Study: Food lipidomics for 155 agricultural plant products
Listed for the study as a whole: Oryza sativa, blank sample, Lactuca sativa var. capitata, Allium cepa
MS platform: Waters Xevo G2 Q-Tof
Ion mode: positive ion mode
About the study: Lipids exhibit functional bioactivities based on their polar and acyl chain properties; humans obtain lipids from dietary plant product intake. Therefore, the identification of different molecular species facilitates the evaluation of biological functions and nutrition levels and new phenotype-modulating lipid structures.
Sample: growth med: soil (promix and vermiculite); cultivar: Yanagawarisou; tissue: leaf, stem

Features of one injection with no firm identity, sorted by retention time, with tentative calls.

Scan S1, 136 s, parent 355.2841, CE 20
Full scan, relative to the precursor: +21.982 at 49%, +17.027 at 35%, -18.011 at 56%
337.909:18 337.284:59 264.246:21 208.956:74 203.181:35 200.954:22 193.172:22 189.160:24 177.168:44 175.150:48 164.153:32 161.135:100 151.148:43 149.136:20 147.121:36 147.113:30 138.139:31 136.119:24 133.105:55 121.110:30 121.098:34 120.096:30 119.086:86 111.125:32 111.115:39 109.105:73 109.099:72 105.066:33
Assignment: Best ion formula, uncertain: C21H39O4+. Some main peaks are unassigned, so the spectrum may be mixed.

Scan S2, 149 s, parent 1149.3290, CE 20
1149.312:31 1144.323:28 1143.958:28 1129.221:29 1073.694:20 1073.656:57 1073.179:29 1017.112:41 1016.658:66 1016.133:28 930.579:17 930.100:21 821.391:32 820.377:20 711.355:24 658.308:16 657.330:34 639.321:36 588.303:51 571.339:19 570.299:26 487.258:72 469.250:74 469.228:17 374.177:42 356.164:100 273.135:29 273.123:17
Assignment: Reads as multiply charged ion. This ion alone may not settle the call. (p = 0.90) The spectrum may be mixed.

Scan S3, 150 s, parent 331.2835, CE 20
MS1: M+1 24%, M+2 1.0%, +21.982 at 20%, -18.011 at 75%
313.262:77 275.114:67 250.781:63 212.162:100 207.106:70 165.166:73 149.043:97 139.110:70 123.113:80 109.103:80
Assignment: Best ion formula, uncertain: C19H39O4+. This ion alone may not settle the call. Some main peaks are unassigned, so the spectrum may be mixed.

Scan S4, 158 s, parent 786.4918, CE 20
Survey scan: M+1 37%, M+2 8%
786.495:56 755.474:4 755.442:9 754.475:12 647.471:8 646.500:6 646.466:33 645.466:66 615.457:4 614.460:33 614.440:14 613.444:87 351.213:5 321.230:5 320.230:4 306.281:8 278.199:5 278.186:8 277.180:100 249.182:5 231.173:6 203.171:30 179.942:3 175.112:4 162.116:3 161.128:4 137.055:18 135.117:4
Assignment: Best ion formula, uncertain: C41H73NO11P+. (p = 0.51).
Peaks:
- 786.495 = precursor
- 755.442 = C40H68O11P+ loss of CH5N
- 306.281 = C20H36NO+
- 277.180 = C17H25O3+
- 231.173 = C16H23O+
Ranked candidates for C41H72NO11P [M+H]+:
- 0.06 CCCCCC=CCC=CCCCCCCCC(=O)OC(COC(=O)CC=CCC1C(O)CC(O)C1C=CC(O)CCCCC)COP(=O)(O)OCCN
- 0.04 CCCCCCC=CCCCCCCCC(=O)OCC(COP(=O)(O)OCCN)OC(=O)CCCC=CCC1C(O)CC(=O)C1C=CC(O)CCCCC
- 0.04 CCCCCC=CCC=CCCCCCCCC(=O)OCC(COP(=O)(O)OCCN)OC(=O)CC=CCC1C(O)CC(O)C1C=CC(O)CCCCC
- 0.04 CCC=CCC(O)C=CC1C2CC(OO2)C1CC=CCCCC(=O)OC(COC(=O)CCCCCCCCCCCCCCC)COP(=O)(O)OCCN
- 0.82 something else

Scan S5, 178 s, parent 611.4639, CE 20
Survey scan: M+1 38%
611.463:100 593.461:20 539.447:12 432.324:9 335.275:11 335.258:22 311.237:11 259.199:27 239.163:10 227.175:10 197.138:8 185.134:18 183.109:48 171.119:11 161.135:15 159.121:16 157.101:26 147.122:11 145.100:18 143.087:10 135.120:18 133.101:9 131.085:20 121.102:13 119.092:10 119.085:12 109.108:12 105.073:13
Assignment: Best ion formula, uncertain: C39H63O5+. This scan alone may not settle the call. (p = 0.80).
Peaks:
- 611.463 = precursor
- 593.461 = C39H61O4+ loss of H2O
- 539.447 = C36H59O3+ loss of C3H4O2
- 335.275 = C25H35+
- 335.258 = C21H35O3+
- 311.237 = C22H31O+
- 239.163 = C14H23O3+
- 185.134 = C14H17+
- 171.119 = C13H15+
- 157.101 = C12H13+
- 145.100 = C11H13+
- 143.087 = C11H11+
- 133.101 = C10H13+
- 131.085 = C10H11+
- 121.102 = C9H13+
- 119.085 = C9H11+

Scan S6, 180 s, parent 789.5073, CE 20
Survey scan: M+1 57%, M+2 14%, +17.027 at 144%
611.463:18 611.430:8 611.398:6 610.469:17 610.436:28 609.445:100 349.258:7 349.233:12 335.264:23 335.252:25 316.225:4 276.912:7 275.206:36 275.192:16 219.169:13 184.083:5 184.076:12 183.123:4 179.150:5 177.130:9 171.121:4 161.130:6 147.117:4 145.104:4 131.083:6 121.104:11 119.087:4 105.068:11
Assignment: Best ion formula, uncertain: C45H74O9P+. This ion alone may not settle the call. (p = 0.65).
Peaks:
- 609.445 = C39H62O3P+
- 349.258 = C18H37O6+
- 147.117 = C11H15+
- 105.068 = C8H9+

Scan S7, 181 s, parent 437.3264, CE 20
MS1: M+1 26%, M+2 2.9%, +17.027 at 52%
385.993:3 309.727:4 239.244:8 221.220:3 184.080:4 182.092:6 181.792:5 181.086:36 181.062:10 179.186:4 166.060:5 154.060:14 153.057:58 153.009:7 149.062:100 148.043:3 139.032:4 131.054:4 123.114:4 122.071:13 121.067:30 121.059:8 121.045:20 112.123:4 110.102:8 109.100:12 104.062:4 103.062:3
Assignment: Best ion formula, uncertain: C26H45O5+. Some main peaks are unassigned, so the spectrum may be mixed.

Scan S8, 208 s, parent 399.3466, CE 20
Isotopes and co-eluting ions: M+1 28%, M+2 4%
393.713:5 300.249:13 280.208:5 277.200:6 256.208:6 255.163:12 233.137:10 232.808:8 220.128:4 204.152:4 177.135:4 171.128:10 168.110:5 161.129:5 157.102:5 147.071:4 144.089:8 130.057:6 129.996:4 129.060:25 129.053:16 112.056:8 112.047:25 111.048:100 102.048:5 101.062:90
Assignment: Best ion formula, uncertain: C24H47O4+. This spectrum alone may not be enough to confirm it. Some main peaks are unassigned, so the spectrum may be mixed.

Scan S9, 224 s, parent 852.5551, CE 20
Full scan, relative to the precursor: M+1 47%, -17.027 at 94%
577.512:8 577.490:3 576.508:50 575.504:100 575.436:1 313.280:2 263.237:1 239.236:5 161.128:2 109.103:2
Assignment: Best ion formula, uncertain: C43H83NO13P+. (p = 0.85).
Peaks:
- 575.504 = C37H67O4+
- 239.236 = C16H31O+

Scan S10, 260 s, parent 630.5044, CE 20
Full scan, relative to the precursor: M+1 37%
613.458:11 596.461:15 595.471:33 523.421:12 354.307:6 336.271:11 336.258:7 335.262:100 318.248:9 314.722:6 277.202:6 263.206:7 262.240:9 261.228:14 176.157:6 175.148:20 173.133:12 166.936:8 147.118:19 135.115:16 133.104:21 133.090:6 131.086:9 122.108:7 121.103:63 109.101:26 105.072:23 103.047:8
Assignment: Best ion formula, uncertain: C39H68NO5+. Class: Glycerolipids. (p = 0.86).
Peaks:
- 596.461 = C38H62NO4+ loss of CH6O
- 595.471 = C39H63O4+ loss of H2O + NH3
- 277.202 = C14H29O5+
- 262.240 = C14H32NO3+
- 175.148 = C13H19+
- 173.133 = C13H17+
- 147.118 = C11H15+
- 135.115 = C10H15+
- 131.086 = C10H11+
- 121.103 = C9H13+
- 109.101 = C8H13+
- 105.072 = C8H9+

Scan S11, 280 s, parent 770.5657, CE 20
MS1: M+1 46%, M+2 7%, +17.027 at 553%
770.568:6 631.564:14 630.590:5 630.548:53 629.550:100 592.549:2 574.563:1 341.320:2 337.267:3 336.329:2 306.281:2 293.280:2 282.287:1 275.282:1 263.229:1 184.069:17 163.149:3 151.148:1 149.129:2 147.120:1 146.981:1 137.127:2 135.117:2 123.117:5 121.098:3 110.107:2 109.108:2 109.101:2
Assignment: Best ion formula, uncertain: C43H81NO8P+. This scan alone may not settle the call. (p = 0.86).
Peaks:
- 770.568 = precursor
- 630.548 = C40H72NO4+
- 629.550 = C41H73O4+
- 123.117 = C9H15+

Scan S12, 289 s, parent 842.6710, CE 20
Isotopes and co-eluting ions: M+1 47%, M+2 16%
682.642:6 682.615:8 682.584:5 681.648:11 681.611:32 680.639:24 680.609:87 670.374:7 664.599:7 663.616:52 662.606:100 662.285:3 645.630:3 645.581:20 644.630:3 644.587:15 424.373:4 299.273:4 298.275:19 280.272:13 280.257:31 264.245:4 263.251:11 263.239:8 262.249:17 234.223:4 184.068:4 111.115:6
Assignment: Tentatively the lipid HexCer 42:2;O4 (C48H91NO10, [M+H]+). (p = 0.61).
Peaks:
- 682.642 = C42H84NO5+
- 681.648 = C47H85O2+
- 680.639 = C46H82NO2+
- 664.599 = C45H78NO2+
- 662.606 = C42H80NO4+
- 645.581 = C42H77O4+
- 644.587 = C38H78NO6+
- 298.275 = C18H36NO2+
- 263.239 = C18H31O+

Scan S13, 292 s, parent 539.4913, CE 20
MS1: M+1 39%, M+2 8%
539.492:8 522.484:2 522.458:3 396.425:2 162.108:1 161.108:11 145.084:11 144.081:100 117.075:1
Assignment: Tentatively N-Cerotoyltryptamine, CCCCCCCCCCCCCCCCCCCCCCCCCC(=O)NCCc1c[nH]c2ccccc12 or a related isomer (C36H62N2O, [M+H]+). Class: Indoles and derivatives. (p = 0.61).
Peaks:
- 539.492 = precursor
- 161.108 = C10H13N2+
- 144.081 = C10H10N+
Ranked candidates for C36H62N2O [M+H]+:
- 0.61 N-Cerotoyltryptamine, CCCCCCCCCCCCCCCCCCCCCCCCCC(=O)NCCc1c[nH]c2ccccc12
- 0.39 something else

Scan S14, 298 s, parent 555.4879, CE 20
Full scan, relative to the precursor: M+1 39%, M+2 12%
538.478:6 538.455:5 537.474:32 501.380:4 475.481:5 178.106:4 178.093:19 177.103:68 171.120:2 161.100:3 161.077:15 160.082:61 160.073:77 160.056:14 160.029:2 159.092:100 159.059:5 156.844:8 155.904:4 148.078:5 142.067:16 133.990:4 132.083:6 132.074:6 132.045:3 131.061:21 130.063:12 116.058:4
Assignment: C36H63N2O2+; most likely C36H62N2O2 as [M+H]+. No structure assigned. Class: Indoles and derivatives. This scan alone may not settle the call. (p = 0.85).
Peaks:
- 537.474 = C36H61N2O+ loss of H2O
- 177.103 = C10H13N2O+
- 159.092 = C10H11N2+
- 142.067 = C10H8N+
- 131.061 = C8H7N2+
Ranked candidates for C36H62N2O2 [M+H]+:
- 0.40 N-[2-(5-hydroxy-1H-indol-3-yl)ethyl]hexacosanamide, CCCCCCCCCCCCCCCCCCCCCCCCCC(=O)NCCc1c[nH]c2ccc(O)cc12
- 0.60 something else

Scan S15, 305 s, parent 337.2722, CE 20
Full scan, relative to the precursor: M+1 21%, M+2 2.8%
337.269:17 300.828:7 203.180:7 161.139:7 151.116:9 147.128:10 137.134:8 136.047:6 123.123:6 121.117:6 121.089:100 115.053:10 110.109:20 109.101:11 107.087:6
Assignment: Best ion formula, uncertain: C21H37O3+. May be an in-source fragment. Some main peaks are unassigned, so the spectrum may be mixed.

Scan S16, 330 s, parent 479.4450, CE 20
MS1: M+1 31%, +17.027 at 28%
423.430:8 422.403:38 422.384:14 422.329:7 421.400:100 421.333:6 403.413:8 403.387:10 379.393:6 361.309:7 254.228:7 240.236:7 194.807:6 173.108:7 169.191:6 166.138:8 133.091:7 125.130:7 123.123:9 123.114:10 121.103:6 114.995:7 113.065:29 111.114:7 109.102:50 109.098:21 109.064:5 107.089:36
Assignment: By mass alone: 121.103 C9H13+, 109.102 C8H13+.

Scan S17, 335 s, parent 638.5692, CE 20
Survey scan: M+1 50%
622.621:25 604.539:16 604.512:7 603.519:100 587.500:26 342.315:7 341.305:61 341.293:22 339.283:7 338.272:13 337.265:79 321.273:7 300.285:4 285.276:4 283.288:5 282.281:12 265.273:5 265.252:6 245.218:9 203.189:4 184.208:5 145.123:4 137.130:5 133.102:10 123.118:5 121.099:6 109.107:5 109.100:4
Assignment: Best ion formula, uncertain: C39H76NO5+.

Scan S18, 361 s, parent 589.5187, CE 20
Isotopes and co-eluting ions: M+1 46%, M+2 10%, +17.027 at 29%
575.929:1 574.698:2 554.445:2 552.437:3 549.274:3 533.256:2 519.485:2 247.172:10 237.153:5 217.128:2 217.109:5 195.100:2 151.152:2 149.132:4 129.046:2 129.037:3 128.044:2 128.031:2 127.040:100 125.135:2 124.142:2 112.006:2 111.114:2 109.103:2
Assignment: Best ion formula, uncertain: C38H69O4+. This scan alone may not settle the call. (p = 0.76).
Peaks:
- 127.040 = C6H7O3+

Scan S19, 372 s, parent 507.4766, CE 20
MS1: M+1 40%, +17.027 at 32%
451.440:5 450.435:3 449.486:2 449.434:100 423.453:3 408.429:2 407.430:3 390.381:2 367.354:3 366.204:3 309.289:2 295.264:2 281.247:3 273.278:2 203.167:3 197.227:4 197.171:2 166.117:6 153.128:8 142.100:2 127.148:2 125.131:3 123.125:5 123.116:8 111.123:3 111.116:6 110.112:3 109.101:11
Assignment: Ranked ion formulas (unconfirmed): C33H63O3+ (score 0.72, explains 61%). Top candidate: [M+H]+ of C33H62O3. If C33H63O3+: fragment formulas: 449.434 C30H57O2+, 153.128 C10H17O+, 123.116 C9H15+, 111.116 C8H15+, 109.101 C8H13+.
